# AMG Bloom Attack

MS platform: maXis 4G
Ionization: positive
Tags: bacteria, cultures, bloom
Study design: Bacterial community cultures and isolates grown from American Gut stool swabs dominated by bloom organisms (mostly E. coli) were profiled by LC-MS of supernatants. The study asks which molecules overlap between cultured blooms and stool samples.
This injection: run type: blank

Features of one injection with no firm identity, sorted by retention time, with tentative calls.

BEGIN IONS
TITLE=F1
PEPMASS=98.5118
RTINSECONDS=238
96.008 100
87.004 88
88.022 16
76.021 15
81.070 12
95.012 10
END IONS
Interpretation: Formula: undetermined. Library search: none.

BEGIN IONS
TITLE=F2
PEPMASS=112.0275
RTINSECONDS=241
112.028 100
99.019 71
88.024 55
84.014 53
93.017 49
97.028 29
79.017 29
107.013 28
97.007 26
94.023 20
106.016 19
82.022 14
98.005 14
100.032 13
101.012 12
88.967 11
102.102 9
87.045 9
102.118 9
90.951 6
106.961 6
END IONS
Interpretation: Formula: undetermined. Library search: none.

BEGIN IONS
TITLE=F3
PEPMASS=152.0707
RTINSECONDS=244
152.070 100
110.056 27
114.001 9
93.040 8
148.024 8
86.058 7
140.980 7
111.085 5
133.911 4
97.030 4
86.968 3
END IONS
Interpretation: Likely formula C8H9NO2 ([M+H]+, ion C8H10NO2+).

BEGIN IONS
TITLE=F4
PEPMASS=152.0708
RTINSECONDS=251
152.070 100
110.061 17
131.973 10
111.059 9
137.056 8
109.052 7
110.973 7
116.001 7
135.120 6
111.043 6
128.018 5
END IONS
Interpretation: The ion is C8H10NO2+.

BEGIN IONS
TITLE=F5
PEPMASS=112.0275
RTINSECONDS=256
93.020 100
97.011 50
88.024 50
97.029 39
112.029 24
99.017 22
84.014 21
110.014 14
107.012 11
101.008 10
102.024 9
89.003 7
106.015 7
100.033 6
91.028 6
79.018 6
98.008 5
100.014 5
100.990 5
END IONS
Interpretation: Formula: undetermined. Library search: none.

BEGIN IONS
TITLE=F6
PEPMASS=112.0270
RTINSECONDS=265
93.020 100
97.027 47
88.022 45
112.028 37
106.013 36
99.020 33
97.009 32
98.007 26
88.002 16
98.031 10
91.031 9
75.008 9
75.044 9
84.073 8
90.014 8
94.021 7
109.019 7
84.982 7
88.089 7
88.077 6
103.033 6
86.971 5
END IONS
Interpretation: Formula: undetermined. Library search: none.

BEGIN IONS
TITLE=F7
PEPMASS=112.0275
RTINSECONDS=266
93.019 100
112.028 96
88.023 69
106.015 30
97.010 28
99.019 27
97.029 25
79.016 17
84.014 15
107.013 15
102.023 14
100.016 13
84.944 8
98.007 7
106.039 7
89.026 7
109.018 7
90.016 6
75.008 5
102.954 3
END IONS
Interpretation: Formula: undetermined. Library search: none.

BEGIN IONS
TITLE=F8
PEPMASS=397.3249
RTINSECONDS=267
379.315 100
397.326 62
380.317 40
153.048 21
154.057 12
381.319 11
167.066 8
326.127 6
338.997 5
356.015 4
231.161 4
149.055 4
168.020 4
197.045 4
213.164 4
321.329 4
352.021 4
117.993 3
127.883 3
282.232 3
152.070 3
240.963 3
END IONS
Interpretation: Precursor loses H2O to 379.315. Formula candidates: C23H45N2OS+, score 0.18. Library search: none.

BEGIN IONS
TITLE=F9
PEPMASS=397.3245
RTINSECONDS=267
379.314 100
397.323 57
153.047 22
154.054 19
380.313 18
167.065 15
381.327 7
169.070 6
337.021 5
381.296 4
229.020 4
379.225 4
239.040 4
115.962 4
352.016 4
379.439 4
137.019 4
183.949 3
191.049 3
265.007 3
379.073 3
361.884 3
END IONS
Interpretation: Precursor loses H2O to 379.314. Formula candidates: C23H45N2OS+, score 0.24; C24H46O2P+, score 0.13. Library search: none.

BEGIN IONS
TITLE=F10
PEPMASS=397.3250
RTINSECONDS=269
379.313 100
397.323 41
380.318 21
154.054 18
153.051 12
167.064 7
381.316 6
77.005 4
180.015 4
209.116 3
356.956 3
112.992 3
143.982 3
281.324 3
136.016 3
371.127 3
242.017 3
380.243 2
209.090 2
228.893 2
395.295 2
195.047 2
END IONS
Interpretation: Precursor loses H2O to 379.313. Formula candidates: C23H45N2OS+, score 0.22; C26H41N2O+, score 0.19. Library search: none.

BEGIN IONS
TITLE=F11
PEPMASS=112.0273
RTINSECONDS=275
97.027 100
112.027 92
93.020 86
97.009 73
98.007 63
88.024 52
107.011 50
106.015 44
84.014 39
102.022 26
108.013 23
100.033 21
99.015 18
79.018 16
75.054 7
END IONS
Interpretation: Formula: undetermined. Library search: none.

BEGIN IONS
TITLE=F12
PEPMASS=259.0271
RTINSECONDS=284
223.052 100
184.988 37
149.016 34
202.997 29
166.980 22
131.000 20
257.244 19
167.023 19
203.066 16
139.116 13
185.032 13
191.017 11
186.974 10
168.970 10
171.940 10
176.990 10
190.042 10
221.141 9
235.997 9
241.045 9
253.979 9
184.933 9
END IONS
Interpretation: Formula candidates: C13H8ClN2O2+, score 0.13. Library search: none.

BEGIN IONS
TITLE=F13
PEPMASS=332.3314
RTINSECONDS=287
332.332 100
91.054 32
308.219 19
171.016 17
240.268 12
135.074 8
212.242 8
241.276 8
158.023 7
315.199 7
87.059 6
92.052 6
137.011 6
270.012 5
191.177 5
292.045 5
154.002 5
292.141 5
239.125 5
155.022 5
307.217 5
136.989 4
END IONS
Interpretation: Tentatively Benzyl-dimethyl-tetradecylammonium, CCCCCCCCCCCCCC[N+](C)(C)Cc1ccccc1 or a related isomer (C23H42N, [M]+).

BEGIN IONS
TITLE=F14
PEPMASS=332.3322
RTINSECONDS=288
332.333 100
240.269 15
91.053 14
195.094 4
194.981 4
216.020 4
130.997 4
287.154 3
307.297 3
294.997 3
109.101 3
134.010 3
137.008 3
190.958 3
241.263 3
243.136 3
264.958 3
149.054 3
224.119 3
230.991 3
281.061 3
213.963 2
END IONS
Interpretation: Tentatively Benzyl-dimethyl-tetradecylammonium, CCCCCCCCCCCCCC[N+](C)(C)Cc1ccccc1 or a related isomer (C23H42N, [M]+).

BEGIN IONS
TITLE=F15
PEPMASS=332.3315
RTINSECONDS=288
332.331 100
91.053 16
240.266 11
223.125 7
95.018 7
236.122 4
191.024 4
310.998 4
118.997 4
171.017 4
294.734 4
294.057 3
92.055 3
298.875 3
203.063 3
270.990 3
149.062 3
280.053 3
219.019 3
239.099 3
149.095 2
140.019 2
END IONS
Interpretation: Tentatively Benzyl-dimethyl-tetradecylammonium, CCCCCCCCCCCCCC[N+](C)(C)Cc1ccccc1 or a related isomer (C23H42N, [M]+).

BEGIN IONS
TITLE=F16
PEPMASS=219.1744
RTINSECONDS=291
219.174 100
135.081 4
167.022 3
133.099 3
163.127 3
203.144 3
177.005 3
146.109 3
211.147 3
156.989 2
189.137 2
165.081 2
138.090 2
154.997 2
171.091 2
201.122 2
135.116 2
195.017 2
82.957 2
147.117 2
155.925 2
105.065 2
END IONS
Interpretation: Tentative composition C15H23O+.

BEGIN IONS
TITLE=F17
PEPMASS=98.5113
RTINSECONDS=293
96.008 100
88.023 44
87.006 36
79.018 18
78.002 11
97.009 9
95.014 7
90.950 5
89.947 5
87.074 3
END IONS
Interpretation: Formula: undetermined. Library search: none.

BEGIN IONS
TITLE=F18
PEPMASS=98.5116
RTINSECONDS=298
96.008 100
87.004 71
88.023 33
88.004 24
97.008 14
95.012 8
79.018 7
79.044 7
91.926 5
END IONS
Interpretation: Formula: undetermined. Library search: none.

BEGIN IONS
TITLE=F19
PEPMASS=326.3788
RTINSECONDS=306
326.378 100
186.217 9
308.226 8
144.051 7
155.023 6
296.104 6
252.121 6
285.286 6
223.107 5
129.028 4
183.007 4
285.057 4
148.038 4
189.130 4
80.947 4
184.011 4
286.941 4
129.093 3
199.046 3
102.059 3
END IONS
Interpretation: Tentative composition C22H48N+. This scan alone may not settle the call.

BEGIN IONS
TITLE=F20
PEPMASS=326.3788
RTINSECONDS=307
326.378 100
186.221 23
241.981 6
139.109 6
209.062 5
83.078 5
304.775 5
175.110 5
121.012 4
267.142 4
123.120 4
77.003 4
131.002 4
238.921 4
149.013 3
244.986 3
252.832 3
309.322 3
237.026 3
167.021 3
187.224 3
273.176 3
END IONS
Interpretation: Tentatively Didecyl-dimethylammonium, CCCCCCCCCC[N+](C)(C)CCCCCCCCCC or a related isomer (C22H48N, [M]+).

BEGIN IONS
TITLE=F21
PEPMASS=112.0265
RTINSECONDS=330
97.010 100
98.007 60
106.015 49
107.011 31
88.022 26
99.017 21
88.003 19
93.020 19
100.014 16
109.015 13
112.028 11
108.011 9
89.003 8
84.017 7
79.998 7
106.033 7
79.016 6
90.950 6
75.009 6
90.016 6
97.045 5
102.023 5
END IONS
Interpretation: Formula: undetermined. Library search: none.

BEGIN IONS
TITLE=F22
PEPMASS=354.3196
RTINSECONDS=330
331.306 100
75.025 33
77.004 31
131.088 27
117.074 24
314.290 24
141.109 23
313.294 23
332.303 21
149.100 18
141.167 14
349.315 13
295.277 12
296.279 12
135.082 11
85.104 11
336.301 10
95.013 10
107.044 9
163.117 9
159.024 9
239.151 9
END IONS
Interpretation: Formula: undetermined. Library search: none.
